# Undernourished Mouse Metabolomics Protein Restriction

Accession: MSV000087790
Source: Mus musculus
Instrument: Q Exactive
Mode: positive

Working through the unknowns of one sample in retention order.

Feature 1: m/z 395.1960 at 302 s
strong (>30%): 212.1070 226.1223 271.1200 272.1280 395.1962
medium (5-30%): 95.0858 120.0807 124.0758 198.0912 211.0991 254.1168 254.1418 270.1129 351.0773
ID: By mass alone: 120.0807 C8H10N+, 95.0858 C7H11+. Candidate ion formulas, none certain: C23H27N2O4+ (96% of fragment height).

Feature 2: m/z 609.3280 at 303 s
strong (>30%): 299.1385 [C17H19N2O3+] 359.1596 [C19H23N2O5+] 484.2434 [C26H34N3O6+] 609.3283 [precursor]
medium (5-30%): 55.0545 [C4H7+] 83.0854 [C6H11+] 239.1172 [C15H15N2O+] 241.1322 [C15H17N2O+] 252.1384 [C17H18NO+] 281.1280 [C17H17N2O2+] 285.1229 [C16H17N2O3+] 300.1463 341.1492 [C19H21N2O4+] 466.2340 [C26H32N3O5+]
ID: Best ion formula, uncertain: C33H45N4O7+.

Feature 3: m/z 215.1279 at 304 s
strong (>30%): 97.0648 [C6H9O+] 99.0440 [C5H7O2+]
medium (5-30%): 55.0543 [C4H7+] 57.0337 [C3H5O+] 59.0494 [C3H7O+] 67.0541 [C5H7+] 69.0698 [C5H9+] 74.0963 79.0541 [C6H7+] 95.0855 [C7H11+] 101.0598 [C5H9O2+] 109.1016 [C8H13+] 123.0803 [C8H11O+ (loss of C3H8O3)] 139.0736
ID: Likely formula C11H18O4 ([M+H]+, ion C11H19O4+).

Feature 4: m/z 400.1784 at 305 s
strong (>30%): 126.0219 [C2H8NO3S+] 137.0596 [C8H9O2+] 177.0909 [C11H13O2+]
medium (5-30%): 69.0699 [C5H9+] 81.0697 [C6H9+] 109.0646 [C7H9O+] 111.1163 [C8H15+] 163.0752 [C10H11O2+] 189.0910 [C12H13O2+] 191.1062 [C12H15O2+] 257.1528 [C17H21O2+] 264.1254 [C11H22NO4S+] 275.1642 [C17H23O3+] 400.1790 [precursor]
ID: Likely formula C19H29NO6S ([M+H]+, ion C19H30NO6S+).
Candidates for C19H29NO6S [M+H]+, with the chance of each: 0.17 Cc1cc(O)cc2c1OC(C)(CCCC(C)C(=O)NCCS(=O)(=O)O)CC2 (in silico); 0.83 other

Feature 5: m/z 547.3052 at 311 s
strong (>30%): 126.0219 [C2H8NO3S+] 387.2522 [C24H35O4+] 512.2678 [C26H42NO7S+ (loss of H2O + NH3)]
medium (5-30%): 81.0698 [C6H9+] 93.0697 [C7H9+] 95.0856 [C7H11+] 105.0699 [C8H9+] 107.0855 [C8H11+] 109.1010 [C8H13+] 131.0849 [C10H11+] 135.1165 [C10H15+] 145.1011 [C11H13+] 147.1164 [C11H15+] 512.1958
ID: Best ion formula, uncertain: C26H47N2O8S+. This ion alone may not settle the call.

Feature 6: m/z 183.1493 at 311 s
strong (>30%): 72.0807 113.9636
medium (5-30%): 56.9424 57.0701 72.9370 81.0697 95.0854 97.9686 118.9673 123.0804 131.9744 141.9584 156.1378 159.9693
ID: Likely formula C10H18N2O ([M+H]+, ion C10H19N2O+). Some main peaks are unassigned, so the spectrum may be mixed.

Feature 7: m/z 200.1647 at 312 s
strong (>30%): 55.9346 67.0542 [C5H7+] 81.0698 [C6H9+] 85.0646 [C5H9O+] 95.0855 [C7H11+] 128.9508 135.9454 146.9615 147.1163 [C11H15+ (loss of 2 H2O + NH3)]
medium (5-30%): 55.0544 [C4H7+] 69.0698 [C5H9+] 88.9683 158.9617 165.1277 [C11H17O+ (loss of H2O + NH3)]
ID: Best ion formula, uncertain: C11H22NO2+.

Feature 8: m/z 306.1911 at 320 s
strong (>30%): 97.0648 [C6H9O+] 113.0596 [C6H9O2+] 180.1016 181.1052
medium (5-30%): 55.0545 [C4H7+] 57.0337 [C3H5O+] 59.0493 [C3H7O+] 67.0543 [C5H7+] 69.0698 [C5H9+] 71.0491 [C4H7O+] 79.0541 [C6H7+] 98.0363 101.0595 [C5H9O2+] 111.0802 [C7H11O+]
ID: Best ion formula, uncertain: C14H28NO6+.

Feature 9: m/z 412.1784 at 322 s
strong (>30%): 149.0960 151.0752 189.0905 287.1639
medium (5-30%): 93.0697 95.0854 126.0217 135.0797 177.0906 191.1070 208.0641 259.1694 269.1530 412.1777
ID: By mass alone: 95.0854 C7H11+, 93.0697 C7H9+. Candidate ion formulas, none certain: C20H30NO6S+ (100% of fragment height); C23H27ClN3O2+ (100% of fragment height).

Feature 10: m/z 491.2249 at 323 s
strong (>30%): 88.0392 [C3H6NO2+]
medium (5-30%): 67.0543 [C5H7+] 69.0698 [C5H9+] 70.0288 [C3H4NO+] 79.0542 [C6H7+] 81.0697 [C6H9+] 91.0544 [C7H7+] 93.0699 [C7H9+] 105.0698 [C8H9+] 119.0855 [C9H11+] 120.0114 [C3H6NO2S+] 402.1755 [C19H32NO4S2+ (loss of C3H7NO2)] 491.2232 [precursor]
weak (<5%): 189.1637 [C14H21+]
ID: Likely formula C22H38N2O6S2 ([M+H]+, ion C22H39N2O6S2+).

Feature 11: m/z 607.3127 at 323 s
strong (>30%): 180.1017 [C10H14NO2+] 303.1694 [C17H23N2O3+]
medium (5-30%): 120.0807 [C8H10N+] 124.0757 [C7H10NO+] 136.0757 [C8H10NO+] 138.0914 [C8H12NO+] 164.0705 [C9H10NO2+] 482.2279 [C26H32N3O6+]
weak (<5%): 84.8890 122.0599 182.0810 [C9H12NO3+] 287.1378 [C16H19N2O3+] 364.0822 479.2716
ID: Likely formula C33H42N4O7 ([M+H]+, ion C33H43N4O7+).

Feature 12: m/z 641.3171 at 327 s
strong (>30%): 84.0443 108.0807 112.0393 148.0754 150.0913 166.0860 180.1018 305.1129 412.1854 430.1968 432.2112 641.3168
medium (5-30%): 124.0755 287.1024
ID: By mass alone: 112.0393 C5H6NO2+, 108.0807 C7H10N+, 84.0443 C4H6NO+.

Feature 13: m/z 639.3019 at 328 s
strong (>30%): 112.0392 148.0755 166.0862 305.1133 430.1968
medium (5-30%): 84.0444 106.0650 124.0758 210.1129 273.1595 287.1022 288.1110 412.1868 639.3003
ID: By mass alone: 112.0392 C5H6NO2+, 106.0650 C7H8N+, 84.0444 C4H6NO+. Candidate ion formulas, none certain: C33H43N4O9+ (100% of fragment height).

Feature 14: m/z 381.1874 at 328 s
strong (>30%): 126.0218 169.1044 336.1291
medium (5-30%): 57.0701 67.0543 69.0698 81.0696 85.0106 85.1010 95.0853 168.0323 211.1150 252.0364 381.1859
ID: Best ion formula, uncertain: C18H30NaO7+. This ion alone may not settle the call. Some main peaks are unassigned, so the spectrum may be mixed.

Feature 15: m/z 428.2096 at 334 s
strong (>30%): 165.0908 [C10H13O2+]
medium (5-30%): 109.1012 [C8H13+] 137.0959 [C9H13O+] 276.1256 [C12H22NO4S+]
weak (<5%): 67.0542 81.0696 119.0854 123.1167 [C9H15+] 126.0218 [C2H8NO3S+] 428.2061 [precursor]
ID: Likely formula C21H33NO6S ([M+H]+, ion C21H34NO6S+). Likely class: Benzopyrans.
Candidates for C21H33NO6S [M+H]+, with the chance of each: 0.18 Cc1c(C)c2c(c(C)c1O)CCC(C)(CCCC(C)C(=O)NCCS(=O)(=O)O)O2 (in silico); 0.82 other

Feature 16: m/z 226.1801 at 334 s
strong (>30%): 116.9717 117.9796 161.9692 180.1744 [C12H22N+ (loss of CH2O2)] 226.1795 [precursor]
medium (5-30%): 55.0544 [C4H7+] 69.0698 [C5H9+] 81.0698 [C6H9+] 83.0854 [C6H11+] 97.1011 [C7H13+] 107.0854 [C8H11+] 114.9560 121.1009 [C9H13+] 163.1479 [C12H19+ (loss of CH5NO2)]
ID: Ion formula C13H24NO2+; adduct and structure open. A better scan would help confirm this.

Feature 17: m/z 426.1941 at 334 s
strong (>30%): 165.0908 [C10H13O2+]
medium (5-30%): 55.0544 [C4H7+] 109.1012 [C8H13+] 121.1014 [C9H13+] 126.0217 [C2H8NO3S+] 137.0959 [C9H13O+] 149.0961 [C10H13O+] 177.0909 [C11H13O2+] 189.0909 [C12H13O2+] 203.1055 [C13H15O2+] 208.0630 [C7H14NO4S+] 283.1699 [C19H23O2+] 301.1790 [C19H25O3+] 426.1930 [precursor]
ID: Likely formula C21H31NO6S ([M+H]+, ion C21H32NO6S+).

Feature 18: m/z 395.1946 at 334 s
strong (>30%): 212.1069 [C14H14NO+] 226.1222 [C15H16NO+] 271.1196 [C16H17NO3+•] 272.1274 [C16H18NO3+] 395.1958 [precursor]
medium (5-30%): 93.0697 [C7H9+] 107.0489 [C7H7O+] 120.0807 [C8H10N+] 121.0882 124.0758 [C7H10NO+] 198.0904 [C13H12NO+] 254.1169 [C16H16NO2+] 270.1112 [C16H16NO3+] 313.1826
ID: Likely formula C23H26N2O4 ([M+H]+, ion C23H27N2O4+). A better scan would help confirm this.

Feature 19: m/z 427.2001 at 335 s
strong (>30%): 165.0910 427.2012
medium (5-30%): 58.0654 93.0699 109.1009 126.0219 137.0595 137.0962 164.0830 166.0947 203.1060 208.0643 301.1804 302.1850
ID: Best ion formula, uncertain: C21H32NO6S+. What was isolated is the M+1 isotope of that ion.

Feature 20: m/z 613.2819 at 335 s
strong (>30%): 126.0218 [C2H8NO3S+] 337.2521 462.2662 [C22H40NO9+] 480.2763 498.2874
medium (5-30%): 119.0855 [C9H11+] 159.1167 [C12H15+] 199.1480 [C15H19+] 208.0638 [C7H14NO4S+] 209.1320 213.1635 [C16H21+] 227.1425 [C16H19O+] 319.2412 516.2989 [C26H46NO7S+ (loss of H3NO3S)]
ID: Tentatively 3-Sulfocholyltaurine, CC(CCC(=O)NCCS(=O)(=O)O)C1CCC2C3C(O)CC4CC(OS(=O)(=O)O)CCC4(C)C3CC(O)C12C or a related isomer (C26H45NO10S2, [M+NH4]+). Likely class: Steroids and steroid derivatives.
Candidates for C26H45NO10S2 [M+NH4]+, with the chance of each: 0.26 3-Sulfocholyltaurine, CC(CCC(=O)NCCS(=O)(=O)O)C1CCC2C3C(O)CC4CC(OS(=O)(=O)O)CCC4(C)C3CC(O)C12C; 0.16 CC(CCC(=O)NCCS(=O)(=O)O)C1CCC2C3C(OS(=O)(=O)O)CC4CC(O)CCC4(C)C3CC(O)C12C; 0.58 other

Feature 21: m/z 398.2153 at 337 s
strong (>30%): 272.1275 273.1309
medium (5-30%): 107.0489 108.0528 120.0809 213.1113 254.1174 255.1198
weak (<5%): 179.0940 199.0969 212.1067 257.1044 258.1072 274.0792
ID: Best ion formula, uncertain: C23H29N2O4+. What was isolated is the M+1 isotope of that ion.

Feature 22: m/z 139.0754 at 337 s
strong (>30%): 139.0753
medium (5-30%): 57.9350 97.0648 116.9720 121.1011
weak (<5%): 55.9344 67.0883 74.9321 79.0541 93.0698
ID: Likely formula C8H10O2 ([M+H]+, ion C8H11O2+).

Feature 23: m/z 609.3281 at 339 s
strong (>30%): 148.0756 [C9H10NO+] 166.0861 [C9H12NO2+] 168.1018 [C9H14NO2+] 291.1695 [C16H23N2O3+] 293.1853 [C16H25N2O3+]
medium (5-30%): 106.0653 [C7H8N+] 108.0808 [C7H10N+] 150.0913 [C9H12NO+] 273.1600 [C16H21N2O2+] 275.1750 [C16H23N2O2+] 609.3231 [precursor]
weak (<5%): 83.0854 [C6H11+] 180.1017 [C10H14NO2+] 292.1735
ID: Likely formula C33H44N4O7 ([M+H]+, ion C33H45N4O7+).
Candidates for C33H44N4O7 [M+H]+, with the chance of each: 0.10 CCC1=C(C)C(Cc2[nH]c(Cc3[nH]c(CC4NC(=O)C(C)=C4CCO)c(C)c3CCC(=O)O)c(CCC(=O)O)c2C)NC1=O; 0.90 other

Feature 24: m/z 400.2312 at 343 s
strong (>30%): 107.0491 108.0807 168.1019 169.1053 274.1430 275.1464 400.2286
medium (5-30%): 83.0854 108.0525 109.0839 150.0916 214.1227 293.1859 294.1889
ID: Likely formula C23H30N2O4 ([M+H]+, ion C23H31N2O4+). What was isolated is the M+1 isotope of that ion.

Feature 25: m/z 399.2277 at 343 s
strong (>30%): 107.0491 [C7H7O+] 108.0807 [C7H10N+] 168.1018 [C9H14NO2+] 274.1435 [C16H20NO3+] 293.1853 [C16H25N2O3+] 399.2271 [precursor]
medium (5-30%): 55.0544 [C4H7+] 83.0854 [C6H11+] 126.0914 [C7H12NO+] 150.0913 [C9H12NO+] 180.1016 [C10H14NO2+] 214.1224 [C14H16NO+] 273.1308 275.1746 [C16H23N2O2+]
ID: Likely formula C23H30N2O4 ([M+H]+, ion C23H31N2O4+).

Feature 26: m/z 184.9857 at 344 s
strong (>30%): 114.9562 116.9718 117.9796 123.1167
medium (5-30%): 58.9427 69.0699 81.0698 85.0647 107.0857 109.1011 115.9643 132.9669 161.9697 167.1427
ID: Reads as inorganic or metal-containing ion. A better scan would help confirm this.

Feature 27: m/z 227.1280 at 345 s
strong (>30%): 123.0803 [C8H11O+] 209.1534
medium (5-30%): 57.0701 [C4H9+] 95.0852 [C7H11+] 100.9670 107.0852 [C8H11+] 109.0648 [C7H9O+] 121.1010 [C9H13+] 149.0963 [C10H13O+ (loss of C2H6O3)] 153.0910 [C9H13O2+ (loss of C3H6O2)] 162.9669 163.1118 [C11H15O+ (loss of CH2O2 + H2O)] 169.0859 [C9H13O3+ (loss of C3H6O)] 191.1064 [C12H15O2+ (loss of 2 H2O)]
ID: Likely formula C12H18O4 ([M+H]+, ion C12H19O4+).

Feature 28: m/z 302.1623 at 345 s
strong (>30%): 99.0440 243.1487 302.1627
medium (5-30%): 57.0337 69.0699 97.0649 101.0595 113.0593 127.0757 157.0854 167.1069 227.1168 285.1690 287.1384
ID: By mass alone: 69.0699 C5H9+, 57.0337 C3H5O+.

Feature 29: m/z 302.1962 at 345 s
strong (>30%): 97.0651 [C6H9O+] 99.0441 [C5H7O2+] 167.1067 [C10H15O2+] 243.1485 287.1370
medium (5-30%): 95.0856 [C7H11+] 99.0804 [C6H11O+] 101.0598 [C5H9O2+] 107.0853 [C8H11+] 109.1012 [C8H13+] 127.0752 [C7H11O2+] 157.0855 [C8H13O3+] 227.1173 228.1242 [C11H18NO4+ (loss of C4H10O)]
ID: Best ion formula, uncertain: C15H28NO5+. The call may need more than this one scan.
